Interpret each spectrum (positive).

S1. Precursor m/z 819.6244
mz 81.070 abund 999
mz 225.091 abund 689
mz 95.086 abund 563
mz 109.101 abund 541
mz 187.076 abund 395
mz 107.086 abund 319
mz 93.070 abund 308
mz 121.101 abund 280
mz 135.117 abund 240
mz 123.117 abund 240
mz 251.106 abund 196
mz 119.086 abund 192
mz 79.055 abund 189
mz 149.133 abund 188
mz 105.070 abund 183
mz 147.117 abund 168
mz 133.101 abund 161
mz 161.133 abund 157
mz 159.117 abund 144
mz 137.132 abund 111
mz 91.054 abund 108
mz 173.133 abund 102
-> Small ions: 173.133 C13H17+, 161.133 C12H17+, 159.117 C12H15+, 149.133 C11H17+, 147.117 C11H15+, 137.132 C10H17+, 135.117 C10H15+, 133.101 C10H13+, 123.117 C9H15+, 121.101 C9H13+, 119.086 C9H11+, 109.101 C8H13+, 107.086 C8H11+, 105.070 C8H9+, 95.086 C7H11+, 93.070 C7H9+, 91.054 C7H7+, 81.070 C6H9+, 79.055 C6H7+. Elutes at 5.9 min.

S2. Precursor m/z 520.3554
mz 363.173 abund 999 = C20H28O4P+
mz 307.109 abund 532 = C16H20O4P+
mz 419.235 abund 436 = C24H36O4P+
mz 251.047 abund 384 = C12H12O4P+
mz 475.298 abund 212 = C28H44O4P+ loss of C2H7N
mz 475.397 abund 75
mz 520.354 abund 55 = C30H51NO4P+ precursor
mz 89.060 abund 33
mz 479.431 abund 11
mz 133.086 abund 10
-> [M+NH4]+ of C30H47O4P; best candidate, uncertain: bis(2,4-ditert-butylphenyl) ethyl phosphate, CCOP(=O)(Oc1ccc(C(C)(C)C)cc1C(C)(C)C)Oc1ccc(C(C)(C)C)cc1C(C)(C)C. Elutes at 5.9 min.
Candidates for C30H47O4P [M+NH4]+, with the chance of each: bis(2,4-ditert-butylphenyl) ethyl phosphate, CCOP(=O)(Oc1ccc(C(C)(C)C)cc1C(C)(C)C)Oc1ccc(C(C)(C)C)cc1C(C)(C)C (0.64); none of these (0.36)

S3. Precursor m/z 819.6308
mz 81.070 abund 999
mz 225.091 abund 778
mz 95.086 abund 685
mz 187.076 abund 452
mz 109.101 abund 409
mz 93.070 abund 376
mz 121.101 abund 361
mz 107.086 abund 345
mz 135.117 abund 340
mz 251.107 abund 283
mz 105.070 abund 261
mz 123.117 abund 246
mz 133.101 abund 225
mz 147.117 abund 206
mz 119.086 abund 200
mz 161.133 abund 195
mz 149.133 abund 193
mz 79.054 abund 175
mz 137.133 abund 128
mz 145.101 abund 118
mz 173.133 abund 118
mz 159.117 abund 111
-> Small ions: 173.133 C13H17+, 161.133 C12H17+, 159.117 C12H15+, 149.133 C11H17+, 147.117 C11H15+, 145.101 C11H13+, 137.133 C10H17+, 135.117 C10H15+, 133.101 C10H13+, 123.117 C9H15+, 121.101 C9H13+, 119.086 C9H11+, 109.101 C8H13+, 107.086 C8H11+, 105.070 C8H9+, 95.086 C7H11+, 93.070 C7H9+, 81.070 C6H9+, 79.054 C6H7+. Elutes at 5.9 min.

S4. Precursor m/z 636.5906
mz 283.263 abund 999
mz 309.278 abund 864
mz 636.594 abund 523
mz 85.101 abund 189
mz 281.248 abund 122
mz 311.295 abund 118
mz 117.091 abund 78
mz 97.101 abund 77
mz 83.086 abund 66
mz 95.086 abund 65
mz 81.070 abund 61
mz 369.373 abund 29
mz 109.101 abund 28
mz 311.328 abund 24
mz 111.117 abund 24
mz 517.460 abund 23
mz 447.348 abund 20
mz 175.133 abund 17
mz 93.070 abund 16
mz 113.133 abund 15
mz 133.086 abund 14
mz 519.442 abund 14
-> Small ions: 97.101 C7H13+, 95.086 C7H11+, 85.101 C6H13+, 83.086 C6H11+, 81.070 C6H9+. Candidate ion formulas, none certain: C40H78NO4+, score 0.37. Elutes at 6.0 min.

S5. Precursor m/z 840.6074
mz 302.151 abund 999
mz 204.175 abund 284 = C14H22N+
mz 840.613 abund 173 = C41H87NNaO14+ precursor
mz 222.185 abund 48 = C14H24NO+
mz 178.159 abund 19
-> Ion formula probably C41H87NNaO14+. This ion alone may not settle the call. Elutes at 6.0 min.

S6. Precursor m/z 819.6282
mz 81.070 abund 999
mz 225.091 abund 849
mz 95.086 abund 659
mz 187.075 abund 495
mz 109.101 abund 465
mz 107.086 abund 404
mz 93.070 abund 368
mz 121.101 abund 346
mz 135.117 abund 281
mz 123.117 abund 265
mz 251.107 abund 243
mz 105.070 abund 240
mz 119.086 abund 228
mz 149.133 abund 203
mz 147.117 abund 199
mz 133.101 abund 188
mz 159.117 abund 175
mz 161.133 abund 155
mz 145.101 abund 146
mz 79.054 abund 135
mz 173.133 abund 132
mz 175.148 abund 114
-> Small ions: 173.133 C13H17+, 161.133 C12H17+, 159.117 C12H15+, 149.133 C11H17+, 147.117 C11H15+, 145.101 C11H13+, 135.117 C10H15+, 133.101 C10H13+, 123.117 C9H15+, 121.101 C9H13+, 119.086 C9H11+, 109.101 C8H13+, 107.086 C8H11+, 105.070 C8H9+, 95.086 C7H11+, 93.070 C7H9+, 81.070 C6H9+, 79.054 C6H7+. Elutes at 6.0 min.

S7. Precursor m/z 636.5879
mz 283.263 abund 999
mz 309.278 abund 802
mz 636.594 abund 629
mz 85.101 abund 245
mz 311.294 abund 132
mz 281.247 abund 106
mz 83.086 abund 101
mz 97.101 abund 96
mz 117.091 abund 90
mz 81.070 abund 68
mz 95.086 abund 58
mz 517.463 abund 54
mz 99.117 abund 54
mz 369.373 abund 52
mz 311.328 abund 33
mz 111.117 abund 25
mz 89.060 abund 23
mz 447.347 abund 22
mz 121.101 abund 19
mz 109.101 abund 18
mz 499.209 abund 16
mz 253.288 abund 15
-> Small ions: 99.117 C7H15+, 97.101 C7H13+, 95.086 C7H11+, 85.101 C6H13+, 83.086 C6H11+, 81.070 C6H9+. Elutes at 6.0 min.

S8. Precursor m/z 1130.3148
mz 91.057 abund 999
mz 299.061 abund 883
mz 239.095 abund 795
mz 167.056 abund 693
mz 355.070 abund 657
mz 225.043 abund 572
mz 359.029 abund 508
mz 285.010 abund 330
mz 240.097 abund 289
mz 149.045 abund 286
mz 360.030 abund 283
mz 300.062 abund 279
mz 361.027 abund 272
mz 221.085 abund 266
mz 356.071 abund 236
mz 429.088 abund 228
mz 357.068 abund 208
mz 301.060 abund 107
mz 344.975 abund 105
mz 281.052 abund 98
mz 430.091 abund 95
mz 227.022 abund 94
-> Likely siloxane background ion. Elutes at 6.0 min.

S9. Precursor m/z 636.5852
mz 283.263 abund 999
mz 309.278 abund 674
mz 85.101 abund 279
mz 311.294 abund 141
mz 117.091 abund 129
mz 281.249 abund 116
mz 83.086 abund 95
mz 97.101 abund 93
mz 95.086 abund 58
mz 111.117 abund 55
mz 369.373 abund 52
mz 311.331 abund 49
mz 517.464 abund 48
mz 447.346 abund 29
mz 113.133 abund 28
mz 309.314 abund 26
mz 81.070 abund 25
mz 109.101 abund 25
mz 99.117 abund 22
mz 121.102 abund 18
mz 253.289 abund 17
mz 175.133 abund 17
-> Small ions: 111.117 C8H15+, 97.101 C7H13+, 95.086 C7H11+, 85.101 C6H13+, 83.086 C6H11+. Elutes at 6.0 min.

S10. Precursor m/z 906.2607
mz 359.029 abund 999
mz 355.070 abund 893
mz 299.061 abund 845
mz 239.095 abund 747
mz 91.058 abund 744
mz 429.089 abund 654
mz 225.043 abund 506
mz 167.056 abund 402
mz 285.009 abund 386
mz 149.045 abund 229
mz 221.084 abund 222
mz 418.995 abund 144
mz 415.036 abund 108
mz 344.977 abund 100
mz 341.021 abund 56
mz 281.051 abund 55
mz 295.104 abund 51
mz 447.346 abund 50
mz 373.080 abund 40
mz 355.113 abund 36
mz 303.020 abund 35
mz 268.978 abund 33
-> Likely siloxane background ion. Elutes at 6.0 min.

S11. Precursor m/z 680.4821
mz 495.266 abund 999 = C30H40O4P+
mz 439.204 abund 531 = C26H32O4P+
mz 551.329 abund 496 = C34H48O4P+
mz 607.392 abund 486 = C38H56O4P+ loss of C4H11N
mz 663.455 abund 351 = C42H64O4P+ loss of NH3
mz 383.141 abund 268 = C22H24O4P+
mz 539.468 abund 109
mz 327.078 abund 95 = C18H16O4P+
mz 85.101 abund 22
mz 95.086 abund 20
mz 83.086 abund 14
mz 109.101 abund 13
mz 97.101 abund 11
mz 81.070 abund 11
-> [M+NH4]+ of C42H63O4P, probably Tris(2,4-di-tert-butylphenyl)phosphate, CC(C)(C)c1ccc(OP(=O)(Oc2ccc(C(C)(C)C)cc2C(C)(C)C)Oc2ccc(C(C)(C)C)cc2C(C)(C)C)c(C(C)(C)C)c1. Class: Organic phosphoric acids and derivatives. Elutes at 6.0 min.
Candidates for C42H63O4P [M+NH4]+, with the chance of each: Tris(2,4-di-tert-butylphenyl)phosphate, CC(C)(C)c1ccc(OP(=O)(Oc2ccc(C(C)(C)C)cc2C(C)(C)C)Oc2ccc(C(C)(C)C)cc2C(C)(C)C)c(C(C)(C)C)c1 (0.84); none of these (0.16)

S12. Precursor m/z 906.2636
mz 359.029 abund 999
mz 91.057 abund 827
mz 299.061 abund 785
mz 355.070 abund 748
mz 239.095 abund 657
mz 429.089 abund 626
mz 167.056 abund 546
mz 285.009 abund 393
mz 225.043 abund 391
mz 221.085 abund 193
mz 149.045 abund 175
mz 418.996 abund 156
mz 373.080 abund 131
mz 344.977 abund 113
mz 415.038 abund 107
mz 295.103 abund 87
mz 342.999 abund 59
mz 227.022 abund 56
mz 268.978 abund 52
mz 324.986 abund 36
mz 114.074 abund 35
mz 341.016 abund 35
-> Likely siloxane background ion. Elutes at 6.0 min.

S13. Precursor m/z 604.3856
mz 177.128 abund 999 = C12H17O+ (*Cc1cc(C)c(O)c(C(C)(C)C)c1)
mz 263.164 abund 682 = C16H23O3+ (*CCOC(=O)CCc1cc(C)c(O)c(C(C)(C)C)c1)
mz 207.102 abund 620 = C12H15O3+
mz 87.044 abund 306 = C4H7O2+
mz 121.065 abund 148 = C8H9O+
mz 163.075 abund 105 = C10H11O2+
mz 189.112 abund 89 = C9H17O4+
mz 219.139 abund 67 = C14H19O2+ (*C(=O)CCc1cc(C)c(O)c(C(C)(C)C)c1)
mz 334.172 abund 37
mz 333.169 abund 19
mz 475.233 abund 18
mz 447.353 abund 15
mz 559.492 abund 15
mz 121.101 abund 14
mz 305.137 abund 13
mz 399.398 abund 12
mz 97.101 abund 12
mz 125.096 abund 11
mz 161.096 abund 10
mz 111.117 abund 10
-> [M+NH4]+ of C34H50O8, probably Cc1cc(CCC(=O)OCCOCCOCCOC(=O)CCc2cc(C)c(O)c(C(C)(C)C)c2)cc(C(C)(C)C)c1O. Elutes at 6.0 min.
Candidates for C34H50O8 [M+NH4]+, with the chance of each: Cc1cc(CCC(=O)OCCOCCOCCOC(=O)CCc2cc(C)c(O)c(C(C)(C)C)c2)cc(C(C)(C)C)c1O (0.84); none of these (0.16)

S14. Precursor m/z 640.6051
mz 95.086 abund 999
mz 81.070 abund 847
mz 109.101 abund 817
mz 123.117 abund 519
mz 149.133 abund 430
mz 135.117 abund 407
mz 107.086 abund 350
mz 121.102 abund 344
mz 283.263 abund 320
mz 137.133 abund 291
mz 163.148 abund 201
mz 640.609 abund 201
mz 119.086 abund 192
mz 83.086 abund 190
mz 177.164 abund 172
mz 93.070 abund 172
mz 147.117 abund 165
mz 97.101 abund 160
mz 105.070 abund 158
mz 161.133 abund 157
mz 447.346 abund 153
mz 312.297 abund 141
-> Candidate ion formulas, none certain: C43H78NO2+, score 0.72. The first would be C43H74O2 as [M+NH4]+. If C43H78NO2+: fragment formulas: 283.263 C18H35O2+, 177.164 C13H21+, 163.148 C12H19+, 161.133 C12H17+, 149.133 C11H17+, 147.117 C11H15+, 137.133 C10H17+, 135.117 C10H15+, 123.117 C9H15+, 121.102 C9H13+, 119.086 C9H11+, 109.101 C8H13+, 107.086 C8H11+, 105.070 C8H9+, 97.101 C7H13+, 95.086 C7H11+, 93.070 C7H9+, 83.086 C6H11+, 81.070 C6H9+. Elutes at 6.0 min.

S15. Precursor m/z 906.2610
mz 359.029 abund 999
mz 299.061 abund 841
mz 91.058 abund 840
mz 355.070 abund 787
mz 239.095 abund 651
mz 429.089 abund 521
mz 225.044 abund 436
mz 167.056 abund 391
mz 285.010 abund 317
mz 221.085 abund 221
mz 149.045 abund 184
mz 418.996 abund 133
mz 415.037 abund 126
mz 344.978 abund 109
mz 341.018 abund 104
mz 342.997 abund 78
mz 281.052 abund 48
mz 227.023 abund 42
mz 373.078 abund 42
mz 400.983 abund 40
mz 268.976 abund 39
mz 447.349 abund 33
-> Likely siloxane background ion. Elutes at 6.0 min.

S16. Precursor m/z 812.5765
mz 260.105 abund 999
mz 162.128 abund 276 = C11H16N+
mz 812.581 abund 151 = C39H83NNaO14+ precursor
mz 180.138 abund 44 = C11H18NO+
mz 136.112 abund 26
mz 125.000 abund 11
-> Ion formula probably C39H83NNaO14+. This ion alone may not settle the call. Elutes at 6.0 min.

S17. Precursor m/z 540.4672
mz 81.070 abund 999 = C6H9+
mz 95.086 abund 524 = C7H11+
mz 119.086 abund 430 = C9H11+
mz 121.101 abund 418 = C9H13+
mz 93.070 abund 415 = C7H9+
mz 107.085 abund 365 = C8H11+
mz 133.101 abund 356 = C10H13+
mz 169.102 abund 354 = C13H13+
mz 211.148 abund 353 = C16H19+
mz 105.070 abund 321 = C8H9+
mz 335.273 abund 307
mz 157.101 abund 293 = C12H13+
mz 109.101 abund 250 = C8H13+
mz 145.102 abund 220 = C11H13+
mz 147.117 abund 203 = C11H15+
mz 159.117 abund 197 = C12H15+
mz 171.117 abund 197 = C13H15+
mz 185.132 abund 193 = C14H17+
mz 183.117 abund 176 = C14H15+
mz 197.133 abund 147 = C15H17+
mz 149.133 abund 130 = C11H17+
mz 447.345 abund 130
-> Ion formula probably C32H62NO5+. A better scan would help confirm this. Elutes at 6.0 min.

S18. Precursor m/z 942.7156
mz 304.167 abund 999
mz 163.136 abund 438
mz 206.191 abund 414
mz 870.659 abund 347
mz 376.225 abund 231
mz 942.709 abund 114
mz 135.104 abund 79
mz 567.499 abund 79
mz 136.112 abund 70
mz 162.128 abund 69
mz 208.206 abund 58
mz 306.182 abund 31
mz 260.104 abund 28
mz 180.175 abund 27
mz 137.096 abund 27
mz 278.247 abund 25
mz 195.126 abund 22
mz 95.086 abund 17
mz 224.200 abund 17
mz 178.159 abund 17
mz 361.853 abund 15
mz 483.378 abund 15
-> Small ions: 162.128 C11H16N+, 136.112 C9H14N+. Elutes at 6.0 min.

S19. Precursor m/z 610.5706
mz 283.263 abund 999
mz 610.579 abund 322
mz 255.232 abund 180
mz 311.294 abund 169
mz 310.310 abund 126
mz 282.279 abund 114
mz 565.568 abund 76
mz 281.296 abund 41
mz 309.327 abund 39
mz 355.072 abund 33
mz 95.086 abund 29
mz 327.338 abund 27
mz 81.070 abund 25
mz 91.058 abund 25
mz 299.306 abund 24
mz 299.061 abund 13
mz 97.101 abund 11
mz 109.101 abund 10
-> Candidate ion formulas, none certain: C38H77NO2P+, score 0.10. Elutes at 6.1 min.

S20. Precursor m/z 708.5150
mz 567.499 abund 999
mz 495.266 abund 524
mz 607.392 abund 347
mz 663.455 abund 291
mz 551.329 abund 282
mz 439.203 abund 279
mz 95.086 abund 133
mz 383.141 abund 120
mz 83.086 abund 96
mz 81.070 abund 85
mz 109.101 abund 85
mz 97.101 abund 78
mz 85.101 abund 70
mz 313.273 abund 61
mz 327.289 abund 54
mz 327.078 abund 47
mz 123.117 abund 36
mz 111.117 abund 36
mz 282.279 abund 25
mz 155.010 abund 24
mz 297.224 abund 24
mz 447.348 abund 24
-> Mass differences fit C2H7N to 663.455, C2H8NO4P to 567.499. Small ions: 109.101 C8H13+, 97.101 C7H13+, 95.086 C7H11+, 85.101 C6H13+, 83.086 C6H11+, 81.070 C6H9+. Elutes at 6.1 min.

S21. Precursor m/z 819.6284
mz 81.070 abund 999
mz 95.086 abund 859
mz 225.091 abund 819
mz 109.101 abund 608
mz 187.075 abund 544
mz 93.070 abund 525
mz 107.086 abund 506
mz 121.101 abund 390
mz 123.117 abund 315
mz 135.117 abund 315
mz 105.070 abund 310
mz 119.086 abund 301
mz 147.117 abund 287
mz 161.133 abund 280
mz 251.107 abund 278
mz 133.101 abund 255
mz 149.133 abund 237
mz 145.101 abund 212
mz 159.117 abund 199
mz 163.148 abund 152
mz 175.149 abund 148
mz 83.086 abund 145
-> Small ions: 163.148 C12H19+, 161.133 C12H17+, 159.117 C12H15+, 149.133 C11H17+, 147.117 C11H15+, 145.101 C11H13+, 135.117 C10H15+, 133.101 C10H13+, 123.117 C9H15+, 121.101 C9H13+, 119.086 C9H11+, 109.101 C8H13+, 107.086 C8H11+, 105.070 C8H9+, 95.086 C7H11+, 93.070 C7H9+, 83.086 C6H11+, 81.070 C6H9+. Elutes at 6.1 min.

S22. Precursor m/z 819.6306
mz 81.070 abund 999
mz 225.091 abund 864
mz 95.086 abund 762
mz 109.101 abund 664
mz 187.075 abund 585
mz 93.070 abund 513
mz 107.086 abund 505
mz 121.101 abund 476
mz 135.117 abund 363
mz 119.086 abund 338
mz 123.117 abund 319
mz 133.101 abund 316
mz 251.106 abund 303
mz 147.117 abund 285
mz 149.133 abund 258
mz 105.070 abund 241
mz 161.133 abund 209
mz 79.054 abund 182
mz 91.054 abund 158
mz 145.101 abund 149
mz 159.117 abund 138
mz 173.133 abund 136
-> Small ions: 173.133 C13H17+, 161.133 C12H17+, 159.117 C12H15+, 149.133 C11H17+, 147.117 C11H15+, 145.101 C11H13+, 135.117 C10H15+, 133.101 C10H13+, 123.117 C9H15+, 121.101 C9H13+, 119.086 C9H11+, 109.101 C8H13+, 107.086 C8H11+, 105.070 C8H9+, 95.086 C7H11+, 93.070 C7H9+, 91.054 C7H7+, 81.070 C6H9+, 79.054 C6H7+. Elutes at 6.1 min.

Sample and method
Mass spectrometer: Q-Exactive
Study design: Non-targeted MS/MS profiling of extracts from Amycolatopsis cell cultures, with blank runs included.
Run type: blank
Method: Q-Exactive LC-MS/MS
Data set: Amycolatopsis Extracts
